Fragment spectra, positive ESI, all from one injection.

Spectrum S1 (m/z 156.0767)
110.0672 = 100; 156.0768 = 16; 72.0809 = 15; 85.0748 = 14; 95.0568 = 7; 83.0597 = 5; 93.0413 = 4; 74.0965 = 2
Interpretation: Composition C6H10N3O2+; not identified further. Possibly formed in the source. It comes off at 0.8 min.

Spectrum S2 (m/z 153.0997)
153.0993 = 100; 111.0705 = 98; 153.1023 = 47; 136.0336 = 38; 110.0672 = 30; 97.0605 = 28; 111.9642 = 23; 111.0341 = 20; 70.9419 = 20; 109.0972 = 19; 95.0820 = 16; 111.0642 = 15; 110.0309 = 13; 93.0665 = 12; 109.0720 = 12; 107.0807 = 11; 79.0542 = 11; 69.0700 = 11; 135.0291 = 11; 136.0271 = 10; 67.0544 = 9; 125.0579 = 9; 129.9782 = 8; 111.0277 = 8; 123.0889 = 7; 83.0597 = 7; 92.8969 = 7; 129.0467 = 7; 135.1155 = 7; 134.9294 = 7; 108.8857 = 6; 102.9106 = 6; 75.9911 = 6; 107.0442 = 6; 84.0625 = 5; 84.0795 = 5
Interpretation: Tentative composition C6H14N2NaO+. Another ion of the same compound would help confirm this. It comes off at 0.8 min.

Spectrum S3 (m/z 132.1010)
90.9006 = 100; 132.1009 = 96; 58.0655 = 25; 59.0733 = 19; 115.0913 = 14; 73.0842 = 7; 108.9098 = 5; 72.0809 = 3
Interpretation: C6H14NO2+; most likely C6H13NO2 as [M+H]+. No structure assigned. It comes off at 0.8 min.

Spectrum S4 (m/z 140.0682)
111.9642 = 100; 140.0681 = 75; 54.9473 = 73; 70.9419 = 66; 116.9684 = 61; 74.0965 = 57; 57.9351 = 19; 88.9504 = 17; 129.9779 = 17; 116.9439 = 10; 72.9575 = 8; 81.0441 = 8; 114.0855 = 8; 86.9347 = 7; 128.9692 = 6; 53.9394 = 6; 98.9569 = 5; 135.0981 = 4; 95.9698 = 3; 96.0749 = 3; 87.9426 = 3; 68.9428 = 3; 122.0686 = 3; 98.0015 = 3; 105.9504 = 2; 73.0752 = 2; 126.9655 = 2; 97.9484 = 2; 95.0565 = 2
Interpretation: Small ions: 81.0441 C4H5N2+. It comes off at 0.8 min.

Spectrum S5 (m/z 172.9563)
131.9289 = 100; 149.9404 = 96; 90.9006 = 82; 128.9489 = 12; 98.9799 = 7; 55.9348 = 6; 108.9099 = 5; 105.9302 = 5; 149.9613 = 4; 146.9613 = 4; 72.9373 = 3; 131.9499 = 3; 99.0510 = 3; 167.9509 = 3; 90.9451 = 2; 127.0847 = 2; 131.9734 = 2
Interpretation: Likely inorganic or metal-containing ion. It comes off at 0.9 min.

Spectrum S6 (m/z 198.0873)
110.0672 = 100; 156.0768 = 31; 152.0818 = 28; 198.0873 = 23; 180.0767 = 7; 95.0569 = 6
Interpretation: Likely N-Acetylhistidine, CC(=O)NC(Cc1cnc[nH]1)C(=O)O (C8H11N3O3, [M+H]+). It comes off at 0.9 min.

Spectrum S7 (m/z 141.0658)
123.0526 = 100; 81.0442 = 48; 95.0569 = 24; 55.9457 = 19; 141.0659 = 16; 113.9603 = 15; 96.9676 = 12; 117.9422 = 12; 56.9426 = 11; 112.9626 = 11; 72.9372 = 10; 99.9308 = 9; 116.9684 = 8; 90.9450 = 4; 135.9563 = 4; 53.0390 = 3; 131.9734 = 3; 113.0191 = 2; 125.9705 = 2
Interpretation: Composition C6H9N2O2+; not identified further. This scan alone may not settle the call. It comes off at 1.0 min.

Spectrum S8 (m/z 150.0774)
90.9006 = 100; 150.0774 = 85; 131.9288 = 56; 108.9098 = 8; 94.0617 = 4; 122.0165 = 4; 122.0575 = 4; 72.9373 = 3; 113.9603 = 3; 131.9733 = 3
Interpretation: Tentative composition C6H8N5+. The call may need more than this one scan. It comes off at 1.0 min.

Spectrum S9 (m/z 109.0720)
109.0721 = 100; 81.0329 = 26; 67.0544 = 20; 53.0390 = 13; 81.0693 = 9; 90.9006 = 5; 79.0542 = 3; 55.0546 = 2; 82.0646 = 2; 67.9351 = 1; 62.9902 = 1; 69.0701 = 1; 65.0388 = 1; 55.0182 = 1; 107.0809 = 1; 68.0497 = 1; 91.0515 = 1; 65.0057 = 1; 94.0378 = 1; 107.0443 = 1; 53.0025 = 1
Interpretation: Unassigned. It comes off at 1.0 min.

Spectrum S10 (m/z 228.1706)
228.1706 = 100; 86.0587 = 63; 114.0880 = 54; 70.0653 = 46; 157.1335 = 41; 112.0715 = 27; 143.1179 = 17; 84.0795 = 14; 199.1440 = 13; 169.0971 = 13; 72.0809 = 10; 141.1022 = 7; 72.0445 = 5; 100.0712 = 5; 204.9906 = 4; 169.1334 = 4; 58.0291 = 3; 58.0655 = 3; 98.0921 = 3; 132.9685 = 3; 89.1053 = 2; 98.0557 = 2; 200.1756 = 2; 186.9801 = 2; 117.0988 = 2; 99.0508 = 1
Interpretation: Tentative composition C11H22N3O2+. It comes off at 1.0 min.
Annotated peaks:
- m/z 58.0291 C2H4NO+
- m/z 58.0655 C3H8N+
- m/z 70.0653 C4H8N+
- m/z 72.0445 C3H6NO+
- m/z 72.0809 C4H10N+
- m/z 84.0795 C5H10N+
- m/z 86.0587 C4H8NO+
- m/z 141.1022 C7H13N2O+
- m/z 143.1179 C7H15N2O+
- m/z 157.1335 C8H17N2O+
- m/z 169.0971 C8H13N2O2+
- m/z 169.1334 C9H17N2O+
- m/z 199.1440 C10H19N2O2+
- m/z 228.1706 precursor

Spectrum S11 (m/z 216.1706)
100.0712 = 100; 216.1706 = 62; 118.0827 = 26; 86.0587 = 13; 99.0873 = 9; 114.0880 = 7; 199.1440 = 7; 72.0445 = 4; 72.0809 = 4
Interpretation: Tentative composition C10H22N3O2+. The call may need more than this one scan. Much of the strong signal is not assigned to this ion. It comes off at 1.0 min.

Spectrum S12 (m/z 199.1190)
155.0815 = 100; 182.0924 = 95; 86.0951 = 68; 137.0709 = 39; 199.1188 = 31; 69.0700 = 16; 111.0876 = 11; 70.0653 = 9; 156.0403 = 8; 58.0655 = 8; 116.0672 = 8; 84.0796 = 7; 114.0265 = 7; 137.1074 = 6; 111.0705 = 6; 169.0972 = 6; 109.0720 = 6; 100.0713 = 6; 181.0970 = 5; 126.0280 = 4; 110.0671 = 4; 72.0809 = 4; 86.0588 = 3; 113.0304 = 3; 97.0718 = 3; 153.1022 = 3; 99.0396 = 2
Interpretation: C8H15N4O2+; most likely C8H14N4O2 as [M+H]+. No structure assigned. It comes off at 1.1 min.
Structure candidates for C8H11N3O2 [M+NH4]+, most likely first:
- 0.16 caricotamide, NC(=O)CN1C=CCC(C(N)=O)=C1
- 0.84 not listed
Annotated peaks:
- m/z 58.0655 C3H8N+
- m/z 69.0700 C5H9+
- m/z 70.0653 C4H8N+
- m/z 84.0796 C5H10N+
- m/z 86.0951 C5H12N+
- m/z 137.0709 C7H9N2O+
- m/z 155.0815 C7H11N2O2+
- m/z 182.0924 C8H12N3O2+
- m/z 199.1188 precursor

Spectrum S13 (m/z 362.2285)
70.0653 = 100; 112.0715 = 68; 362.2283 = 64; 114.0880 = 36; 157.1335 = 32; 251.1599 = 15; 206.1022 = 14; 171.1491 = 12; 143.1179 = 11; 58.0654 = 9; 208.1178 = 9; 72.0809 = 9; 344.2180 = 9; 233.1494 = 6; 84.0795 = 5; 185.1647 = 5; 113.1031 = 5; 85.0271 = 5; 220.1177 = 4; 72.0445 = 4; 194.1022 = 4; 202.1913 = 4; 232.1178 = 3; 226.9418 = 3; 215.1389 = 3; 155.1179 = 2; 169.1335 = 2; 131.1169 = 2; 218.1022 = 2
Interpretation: Small ions: 72.0809 C4H10N+, 70.0653 C4H8N+. It comes off at 1.1 min.

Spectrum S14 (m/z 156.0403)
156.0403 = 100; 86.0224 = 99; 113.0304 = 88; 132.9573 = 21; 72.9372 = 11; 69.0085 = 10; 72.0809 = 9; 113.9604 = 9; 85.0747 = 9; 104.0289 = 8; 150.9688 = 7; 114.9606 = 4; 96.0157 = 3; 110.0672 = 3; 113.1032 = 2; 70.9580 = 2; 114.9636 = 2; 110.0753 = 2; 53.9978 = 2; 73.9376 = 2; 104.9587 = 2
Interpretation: Tentative composition C5H6N3O3+. It comes off at 1.1 min.

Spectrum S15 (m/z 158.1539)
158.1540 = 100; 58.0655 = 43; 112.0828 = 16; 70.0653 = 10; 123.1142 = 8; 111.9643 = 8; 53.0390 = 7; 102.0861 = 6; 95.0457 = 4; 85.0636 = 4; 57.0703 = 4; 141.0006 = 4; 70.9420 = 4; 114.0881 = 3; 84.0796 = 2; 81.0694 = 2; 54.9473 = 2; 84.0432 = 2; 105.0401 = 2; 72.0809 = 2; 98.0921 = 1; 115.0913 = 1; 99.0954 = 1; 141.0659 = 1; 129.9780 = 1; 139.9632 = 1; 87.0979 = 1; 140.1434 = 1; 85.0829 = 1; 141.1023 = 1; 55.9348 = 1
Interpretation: C9H20NO+; most likely C9H19NO as [M+H]+. No structure assigned. Likely class: Piperidines. It comes off at 1.1 min.
Structure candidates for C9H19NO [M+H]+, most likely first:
- 0.43 2,2,6,6-Tetramethyl-4-piperidinol, CC1(C)CC(O)CC(C)(C)N1
- 0.57 not listed
Annotated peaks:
- m/z 53.0390 C4H5+
- m/z 57.0703 C4H9+
- m/z 58.0655 C3H8N+
- m/z 70.0653 C4H8N+
- m/z 81.0694 C6H9+
- m/z 84.0796 C5H10N+
- m/z 85.0636 C5H9O+
- m/z 158.1540 precursor

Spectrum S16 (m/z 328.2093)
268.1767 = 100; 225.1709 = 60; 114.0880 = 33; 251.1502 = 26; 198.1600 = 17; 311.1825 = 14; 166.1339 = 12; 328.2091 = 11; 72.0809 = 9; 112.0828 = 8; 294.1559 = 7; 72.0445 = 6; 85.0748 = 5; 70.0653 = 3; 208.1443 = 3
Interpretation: Small ions: 72.0809 C4H10N+, 72.0445 C3H6NO+. It comes off at 1.1 min.

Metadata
Species: Caenorhabditis elegans
MS platform: Q Exactive HF
This injection: genotype: cest-33 mutant; method: positive ion mode; material: worm body (endo-metabolome)
Study: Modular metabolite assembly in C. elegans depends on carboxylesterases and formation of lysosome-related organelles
